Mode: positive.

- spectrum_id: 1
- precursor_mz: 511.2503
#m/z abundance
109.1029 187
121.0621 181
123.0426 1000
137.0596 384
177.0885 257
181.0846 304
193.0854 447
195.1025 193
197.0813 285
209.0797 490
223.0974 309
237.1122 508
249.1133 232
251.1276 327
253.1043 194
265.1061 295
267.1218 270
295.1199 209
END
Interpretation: Small ions: 109.1029 C8H13+. Observed at 10.5 min.

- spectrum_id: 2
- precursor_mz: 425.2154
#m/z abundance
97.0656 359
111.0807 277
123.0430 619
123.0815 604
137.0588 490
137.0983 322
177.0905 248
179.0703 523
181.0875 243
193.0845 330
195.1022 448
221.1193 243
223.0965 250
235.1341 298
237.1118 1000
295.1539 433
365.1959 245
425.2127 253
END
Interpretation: Ion C20H34NaO8+, likely [M+Na]+ of C20H34O8; structure open. Observed at 11.5 min.
Peaks:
365.1959 C18H30NaO6+ (C2H4O2 lost)
221.1193 C13H17O3+
193.0845 C9H14NaO3+
181.0875 C10H13O3+
137.0983 C9H13O+
111.0807 C7H11O+
97.0656 C6H9O+

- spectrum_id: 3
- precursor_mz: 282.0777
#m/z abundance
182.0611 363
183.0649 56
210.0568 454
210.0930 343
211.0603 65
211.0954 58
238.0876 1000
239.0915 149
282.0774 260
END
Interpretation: Ion C16H12NO4+, likely [M+H]+ of C16H11NO4; structure open. Observed at 0.6 min.
Peaks:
282.0774 precursor
238.0876 C15H12NO2+ (CO2 lost)
210.0930 C14H12NO+ (C2O3 lost)
210.0568 C13H8NO2+ (C3H4O2 lost)
182.0611 C12H8NO+

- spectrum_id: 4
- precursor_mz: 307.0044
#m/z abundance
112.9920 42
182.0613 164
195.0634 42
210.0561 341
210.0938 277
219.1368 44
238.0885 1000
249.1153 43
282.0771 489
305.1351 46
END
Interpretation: Composition C10H9ClN4NaO2S+; not identified further. This ion alone may not settle the call. Much of the strong signal is not assigned to this ion. Observed at 3.5 min.

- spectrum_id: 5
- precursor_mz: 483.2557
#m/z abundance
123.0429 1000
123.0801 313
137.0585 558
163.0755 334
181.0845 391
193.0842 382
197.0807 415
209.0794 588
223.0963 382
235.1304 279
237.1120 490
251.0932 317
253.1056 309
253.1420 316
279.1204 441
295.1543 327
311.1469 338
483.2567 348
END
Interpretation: Unknown. Observed at 9.8 min.

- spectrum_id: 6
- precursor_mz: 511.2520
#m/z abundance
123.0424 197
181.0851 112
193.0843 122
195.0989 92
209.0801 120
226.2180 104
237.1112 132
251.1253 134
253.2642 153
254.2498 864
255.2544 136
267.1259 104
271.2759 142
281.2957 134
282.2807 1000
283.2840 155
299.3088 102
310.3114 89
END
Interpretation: Candidate ion formulas, none certain: C21H39N2O12+ (87% of fragment height). Observed at 11.0 min.

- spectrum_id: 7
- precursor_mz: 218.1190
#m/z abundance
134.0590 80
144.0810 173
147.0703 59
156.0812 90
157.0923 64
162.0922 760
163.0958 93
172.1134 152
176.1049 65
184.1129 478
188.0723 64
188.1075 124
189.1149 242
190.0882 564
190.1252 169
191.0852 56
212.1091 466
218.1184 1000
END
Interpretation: [M+H]+ of C13H15NO2; best candidate, uncertain: O=Cc1cc2c3c(c1O)CCCN3CCC2. Observed at 6.1 min.
Ranked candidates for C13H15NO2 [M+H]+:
0.56 O=Cc1cc2c3c(c1O)CCCN3CCC2
0.05 O=CC1(O)CCN2CCCc3cccc1c32
0.04 O=CC1CCN2CCCc3c(O)ccc1c32
0.35 none of these
Peaks:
218.1184 precursor
190.1252 C12H16NO+ (CO lost)
190.0882 C11H12NO2+ (C2H4 lost)
188.1075 C12H14NO+ (CH2O lost)
188.0723 C11H10NO2+ (C2H6 lost)
172.1134 C12H14N+ (CH2O2 lost)
162.0922 C10H12NO+ (C3H4O lost)
156.0812 C11H10N+ (C2H6O2 lost)
144.0810 C10H10N+ (C3H6O2 lost)

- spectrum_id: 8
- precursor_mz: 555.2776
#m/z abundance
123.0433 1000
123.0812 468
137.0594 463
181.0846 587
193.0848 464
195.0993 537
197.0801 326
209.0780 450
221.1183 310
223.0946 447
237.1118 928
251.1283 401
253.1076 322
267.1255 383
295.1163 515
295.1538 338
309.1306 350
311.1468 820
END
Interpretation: Unknown. Observed at 11.8 min.

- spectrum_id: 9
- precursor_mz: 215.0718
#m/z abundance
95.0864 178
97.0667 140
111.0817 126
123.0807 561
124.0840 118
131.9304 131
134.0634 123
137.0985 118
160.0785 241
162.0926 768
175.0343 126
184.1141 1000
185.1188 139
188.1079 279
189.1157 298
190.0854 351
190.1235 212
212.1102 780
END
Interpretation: Small ions: 137.0985 C9H13O+. Observed at 6.1 min.

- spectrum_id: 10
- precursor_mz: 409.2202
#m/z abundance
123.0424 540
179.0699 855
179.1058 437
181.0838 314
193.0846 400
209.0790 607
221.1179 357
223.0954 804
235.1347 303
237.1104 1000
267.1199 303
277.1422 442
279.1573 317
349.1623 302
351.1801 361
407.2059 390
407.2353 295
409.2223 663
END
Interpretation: Ion formula probably C20H34NaO7+. The call may need more than this one scan. Observed at 13.0 min.
Peaks:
409.2223 precursor
351.1801 C17H28NaO6+ (C3H6O lost)
349.1623 C17H26NaO6+ (C3H8O lost)
279.1573 C14H24NaO4+
277.1422 C14H22NaO4+
223.0954 C10H16NaO4+
193.0846 C9H14NaO3+
181.0838 C8H14NaO3+

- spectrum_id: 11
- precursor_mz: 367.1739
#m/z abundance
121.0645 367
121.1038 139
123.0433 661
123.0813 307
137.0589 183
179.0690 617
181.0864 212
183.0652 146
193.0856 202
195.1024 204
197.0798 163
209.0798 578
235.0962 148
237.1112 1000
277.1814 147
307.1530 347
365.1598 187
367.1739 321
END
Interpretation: Ion formula probably C17H28NaO7+. The call may need more than this one scan. Observed at 10.3 min.
Peaks:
367.1739 precursor
307.1530 C15H24NaO5+ (C2H4O2 lost)
235.0962 C11H16NaO4+
193.0856 C9H14NaO3+
183.0652 C7H12NaO4+
121.1038 C9H13+

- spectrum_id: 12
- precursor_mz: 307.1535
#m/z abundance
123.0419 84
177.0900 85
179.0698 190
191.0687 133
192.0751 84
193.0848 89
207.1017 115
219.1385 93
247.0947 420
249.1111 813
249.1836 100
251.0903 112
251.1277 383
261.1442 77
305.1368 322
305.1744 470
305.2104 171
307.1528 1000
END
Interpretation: Ion formula probably C15H24NaO5+. Observed at 12.9 min.
Peaks:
307.1528 precursor
251.0903 C11H16NaO5+ (C4H8 lost)
249.1111 C12H18NaO4+ (C3H6O lost)
247.0947 C12H16NaO4+ (C3H8O lost)
193.0848 C9H14NaO3+
191.0687 C9H12NaO3+

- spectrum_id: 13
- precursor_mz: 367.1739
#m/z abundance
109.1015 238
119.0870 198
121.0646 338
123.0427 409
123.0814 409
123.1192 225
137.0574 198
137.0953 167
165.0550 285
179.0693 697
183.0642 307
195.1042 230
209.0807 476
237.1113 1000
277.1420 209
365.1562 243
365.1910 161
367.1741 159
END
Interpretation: Ion formula probably C17H28NaO7+. The call may need more than this one scan. Observed at 11.3 min.
Peaks:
367.1741 precursor
277.1420 C14H22NaO4+ (C3H6O3 lost)
183.0642 C7H12NaO4+
137.0953 C7H14NaO+
123.1192 C9H15+
119.0870 C9H11+
109.1015 C8H13+

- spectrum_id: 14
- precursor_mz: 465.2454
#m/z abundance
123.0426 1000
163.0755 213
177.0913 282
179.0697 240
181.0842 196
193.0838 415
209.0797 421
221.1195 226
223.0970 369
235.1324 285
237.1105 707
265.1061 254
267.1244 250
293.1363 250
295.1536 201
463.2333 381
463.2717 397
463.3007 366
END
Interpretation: Not annotated. Observed at 12.4 min.

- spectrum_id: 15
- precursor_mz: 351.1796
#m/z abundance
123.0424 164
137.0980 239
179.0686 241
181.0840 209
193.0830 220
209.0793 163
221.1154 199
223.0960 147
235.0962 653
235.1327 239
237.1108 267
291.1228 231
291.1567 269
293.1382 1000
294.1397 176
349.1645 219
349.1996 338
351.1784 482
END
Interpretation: Ion C17H28NaO6+, likely [M+Na]+ of C17H28O6; structure open. Observed at 10.4 min.
Peaks:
351.1784 precursor
293.1382 C14H22NaO5+ (C3H6O lost)
291.1228 C14H20NaO5+ (C3H8O lost)
235.0962 C11H16NaO4+
223.0960 C10H16NaO4+
221.1154 C11H18NaO3+
181.0840 C8H14NaO3+
137.0980 C9H13O+

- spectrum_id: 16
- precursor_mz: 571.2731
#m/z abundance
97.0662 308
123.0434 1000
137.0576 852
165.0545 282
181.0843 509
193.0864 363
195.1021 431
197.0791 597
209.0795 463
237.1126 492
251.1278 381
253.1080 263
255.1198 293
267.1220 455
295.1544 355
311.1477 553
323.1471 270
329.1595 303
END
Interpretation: Candidate ion formulas, none certain: C26H44NaO12+ (100% of fragment height). Observed at 10.5 min.

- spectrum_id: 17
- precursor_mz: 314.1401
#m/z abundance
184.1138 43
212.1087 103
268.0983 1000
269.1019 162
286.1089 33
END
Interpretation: [M+H]+ of C18H19NO4, probably Coumarin 314, CCOC(=O)c1cc2cc3c4c(c2oc1=O)CCCN4CCC3. Class: Coumarins and derivatives. Observed at 6.1 min.
Ranked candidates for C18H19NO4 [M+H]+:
0.89 Coumarin 314, CCOC(=O)c1cc2cc3c4c(c2oc1=O)CCCN4CCC3
0.11 none of these
Peaks:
268.0983 C16H14NO3+ (C2H6O lost)
212.1087 C14H14NO+
184.1138 C13H14N+

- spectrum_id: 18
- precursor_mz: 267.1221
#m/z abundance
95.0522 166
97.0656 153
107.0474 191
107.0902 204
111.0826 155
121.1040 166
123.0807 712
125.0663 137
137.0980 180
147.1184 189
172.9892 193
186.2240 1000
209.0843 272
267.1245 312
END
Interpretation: Small ions: 147.1184 C11H15+, 111.0826 C7H11O+. Observed at 6.8 min.

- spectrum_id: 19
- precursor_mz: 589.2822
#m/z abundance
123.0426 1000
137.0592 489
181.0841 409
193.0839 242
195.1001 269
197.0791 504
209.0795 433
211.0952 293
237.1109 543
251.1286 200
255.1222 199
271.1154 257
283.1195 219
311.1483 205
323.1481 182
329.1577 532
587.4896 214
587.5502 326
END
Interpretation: Candidate ion formulas, none certain: C33H42NaO8+ (91% of fragment height). Observed at 12.5 min.

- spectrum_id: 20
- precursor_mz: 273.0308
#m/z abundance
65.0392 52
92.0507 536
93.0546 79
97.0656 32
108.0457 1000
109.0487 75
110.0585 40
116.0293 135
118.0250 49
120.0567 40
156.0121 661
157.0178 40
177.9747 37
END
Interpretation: Candidate ion formulas, none certain: C8H9N4O5S+ (96% of fragment height). Top candidate: [M+H]+ of C8H8N4O5S. If C8H9N4O5S+: fragments: 156.0121 C6H6NO2S+, 120.0567 C6H6N3+, 116.0293 C3H6N3S+, 108.0457 C6H6NO+, 92.0507 C6H6N+, 65.0392 C5H5+. Observed at 3.2 min.

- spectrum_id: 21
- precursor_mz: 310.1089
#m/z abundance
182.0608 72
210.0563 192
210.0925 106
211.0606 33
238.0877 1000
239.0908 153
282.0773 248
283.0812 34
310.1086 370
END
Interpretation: Ion formula probably C18H16NO4+. Observed at 3.3 min.
Peaks:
310.1086 precursor
282.0773 C16H12NO4+ (C2H4 lost)
238.0877 C15H12NO2+ (C3H4O2 lost)
210.0925 C14H12NO+
210.0563 C13H8NO2+
182.0608 C12H8NO+

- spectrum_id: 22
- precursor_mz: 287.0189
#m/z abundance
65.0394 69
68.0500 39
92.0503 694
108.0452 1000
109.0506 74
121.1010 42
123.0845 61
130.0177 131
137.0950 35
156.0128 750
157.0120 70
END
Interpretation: Candidate ion formulas, none certain: C10H11N2O4S2+ (81% of fragment height). Small ions: 65.0394 C5H5+. Observed at 3.6 min.

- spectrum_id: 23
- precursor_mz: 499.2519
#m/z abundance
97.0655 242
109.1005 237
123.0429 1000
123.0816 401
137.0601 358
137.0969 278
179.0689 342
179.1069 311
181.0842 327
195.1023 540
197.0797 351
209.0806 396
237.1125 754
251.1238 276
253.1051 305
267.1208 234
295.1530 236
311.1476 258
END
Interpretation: Candidate ion formulas, none certain: C23H40NaO10+ (92% of fragment height). Observed at 11.3 min.

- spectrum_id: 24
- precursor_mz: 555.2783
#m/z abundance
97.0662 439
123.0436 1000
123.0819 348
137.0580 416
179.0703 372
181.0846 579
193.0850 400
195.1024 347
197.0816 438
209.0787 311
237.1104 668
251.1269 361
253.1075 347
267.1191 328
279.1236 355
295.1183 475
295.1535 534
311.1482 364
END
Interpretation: Candidate ion formulas, none certain: C26H44NaO11+ (100% of fragment height). Observed at 11.2 min.

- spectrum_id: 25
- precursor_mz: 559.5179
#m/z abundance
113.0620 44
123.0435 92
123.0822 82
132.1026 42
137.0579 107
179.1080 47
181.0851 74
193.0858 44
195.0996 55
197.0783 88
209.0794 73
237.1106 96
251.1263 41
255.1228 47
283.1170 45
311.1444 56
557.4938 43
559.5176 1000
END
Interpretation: Composition C34H68N2NaO2+; not identified further. This ion alone may not settle the call. Observed at 11.9 min.

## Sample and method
Acquired on: maXis
Preparation in this study: Foodomics extraction protocol for silage samples; LC-MS on a maXis QTOF instrument.
Sample: run type: standard
Dataset: Corn silage samples 2017-2018
